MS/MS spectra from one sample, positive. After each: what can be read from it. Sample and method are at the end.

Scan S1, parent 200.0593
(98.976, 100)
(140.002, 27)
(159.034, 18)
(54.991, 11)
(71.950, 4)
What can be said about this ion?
Reads as calcium adduct ion (CaC7H14NO3+). Eluted at 91 s.

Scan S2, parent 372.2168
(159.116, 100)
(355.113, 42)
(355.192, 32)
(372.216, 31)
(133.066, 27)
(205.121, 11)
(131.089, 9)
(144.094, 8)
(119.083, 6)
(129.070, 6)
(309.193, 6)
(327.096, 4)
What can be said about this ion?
Mass differences fit NH3 to 355.192. Low-mass fragments fit 129.070 C10H9+. Eluted at 91 s.

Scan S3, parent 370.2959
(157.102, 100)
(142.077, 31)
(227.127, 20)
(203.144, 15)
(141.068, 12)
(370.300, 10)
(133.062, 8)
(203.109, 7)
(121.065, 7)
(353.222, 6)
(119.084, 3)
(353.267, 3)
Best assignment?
Tentative composition C21H40NO4+. Eluted at 93 s.
Structure candidates for C21H36O4 [M+NH4]+, most likely first: 2-[2-[2-(4-nonylphenoxy)ethoxy]ethoxy]ethanol, CCCCCCCCCc1ccc(OCCOCCOCCO)cc1, p=0.21 | CCCCCCC(C)(C)c1ccc(OCCOCCOCCO)cc1, p=0.04 | other, p=0.75
Fragment ions: 370.300: C21H40NO4+ precursor | 227.127: C12H19O4+ loss of C9H21N | 203.144: C14H19O+ loss of C7H21NO3 | 157.102: C12H13+ | 142.077: C11H10+• | 121.065: C8H9O+

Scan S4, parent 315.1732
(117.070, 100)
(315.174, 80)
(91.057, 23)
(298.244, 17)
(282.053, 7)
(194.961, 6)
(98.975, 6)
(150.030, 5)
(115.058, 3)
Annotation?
Low-mass fragments fit 117.070 C9H9+. Candidate ion formulas, none certain: C15H27N2O3S+ 0.14. Eluted at 96 s.

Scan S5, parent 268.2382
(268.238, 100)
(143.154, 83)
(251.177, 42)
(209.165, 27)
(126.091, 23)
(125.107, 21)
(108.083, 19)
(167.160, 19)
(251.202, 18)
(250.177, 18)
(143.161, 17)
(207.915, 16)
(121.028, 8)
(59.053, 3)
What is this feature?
Mass differences fit C3H9N to 209.165. Low-mass fragments fit 143.154 C8H19N2+, 125.107 C7H13N2+. Eluted at 98 s.

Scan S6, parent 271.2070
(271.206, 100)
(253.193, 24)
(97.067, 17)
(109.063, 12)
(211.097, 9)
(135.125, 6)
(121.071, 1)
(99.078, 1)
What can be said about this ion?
Ion formula C19H27O+; adduct and structure open. This scan alone may not settle the call. Eluted at 98 s.

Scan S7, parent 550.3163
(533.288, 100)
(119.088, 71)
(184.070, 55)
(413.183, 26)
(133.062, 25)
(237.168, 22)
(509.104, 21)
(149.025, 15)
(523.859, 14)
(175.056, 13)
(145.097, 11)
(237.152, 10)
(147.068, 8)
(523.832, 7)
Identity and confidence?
Low-mass fragments fit 145.097 C6H13N2O2+. Candidate ion formulas, none certain: C23H42F2N7O6+ 0.41. Eluted at 99 s.

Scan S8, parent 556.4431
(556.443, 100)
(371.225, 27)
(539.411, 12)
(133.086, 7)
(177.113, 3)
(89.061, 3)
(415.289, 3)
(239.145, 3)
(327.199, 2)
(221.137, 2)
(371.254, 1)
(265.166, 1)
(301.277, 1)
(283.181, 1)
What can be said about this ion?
Ion formula C28H62NO9+; adduct and structure open. This scan alone may not settle the call. Eluted at 99 s.

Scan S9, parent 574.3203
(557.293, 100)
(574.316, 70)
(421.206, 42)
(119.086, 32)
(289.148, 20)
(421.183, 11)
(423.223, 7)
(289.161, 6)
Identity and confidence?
Low-mass fragments fit 119.086 C9H11+. Eluted at 99 s.

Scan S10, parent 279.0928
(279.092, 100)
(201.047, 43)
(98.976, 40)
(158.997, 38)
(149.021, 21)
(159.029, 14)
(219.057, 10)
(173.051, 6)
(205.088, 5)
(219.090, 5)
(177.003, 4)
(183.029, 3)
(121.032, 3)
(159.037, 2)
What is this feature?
Triphenylphosphine oxide, O=P(c1ccccc1)(c1ccccc1)c1ccccc1 or a close isomer (C18H15OP, [M+H]+). Eluted at 101 s.

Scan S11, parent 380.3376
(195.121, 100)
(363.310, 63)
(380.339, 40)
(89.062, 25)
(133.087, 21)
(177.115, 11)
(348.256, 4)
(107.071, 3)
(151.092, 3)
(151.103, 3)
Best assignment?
Tentative composition C20H46NO5+. This scan alone may not settle the call. Eluted at 101 s.

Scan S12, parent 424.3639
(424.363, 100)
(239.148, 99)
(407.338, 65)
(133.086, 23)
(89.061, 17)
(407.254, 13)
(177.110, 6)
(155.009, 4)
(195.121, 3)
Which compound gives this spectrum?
Likely Laureth-5, CCCCCCCCCCCCOCCOCCOCCOCCOCCO or a close isomer (C22H46O6, [M+NH4]+). Eluted at 102 s.
Structure candidates for C22H46O6 [M+NH4]+, most likely first: Laureth-5, CCCCCCCCCCCCOCCOCCOCCOCCOCCO, p=0.78 | CCCCCCCCCCC(C)OCCOCCOCCOCCOCCO, p=0.04 | other, p=0.18
Fragment ions: 424.363: C22H50NO6+ precursor | 407.338: C22H47O6+ loss of NH3 | 239.148: C10H23O6+ loss of C12H27N

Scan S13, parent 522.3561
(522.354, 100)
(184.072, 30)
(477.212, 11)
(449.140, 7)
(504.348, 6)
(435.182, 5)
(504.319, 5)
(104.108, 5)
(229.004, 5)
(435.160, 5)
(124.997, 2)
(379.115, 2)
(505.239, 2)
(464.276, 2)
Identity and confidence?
Ion formula C26H53NO7P+; adduct and structure open. This scan alone may not settle the call. Eluted at 102 s.

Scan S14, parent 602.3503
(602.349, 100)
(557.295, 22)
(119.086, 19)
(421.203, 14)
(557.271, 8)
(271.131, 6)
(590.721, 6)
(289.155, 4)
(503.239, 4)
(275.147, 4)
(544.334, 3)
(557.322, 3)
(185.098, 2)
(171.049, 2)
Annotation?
Mass differences fit C2H7N to 557.295. Low-mass fragments fit 119.086 C9H11+. Eluted at 102 s.

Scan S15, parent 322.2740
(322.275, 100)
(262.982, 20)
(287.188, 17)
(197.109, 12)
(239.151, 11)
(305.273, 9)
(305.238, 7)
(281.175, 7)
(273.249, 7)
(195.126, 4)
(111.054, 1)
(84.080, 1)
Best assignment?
Tentative composition C20H36NO2+. Eluted at 106 s.

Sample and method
Method: positive ion mode
Run type: pooled QC
Data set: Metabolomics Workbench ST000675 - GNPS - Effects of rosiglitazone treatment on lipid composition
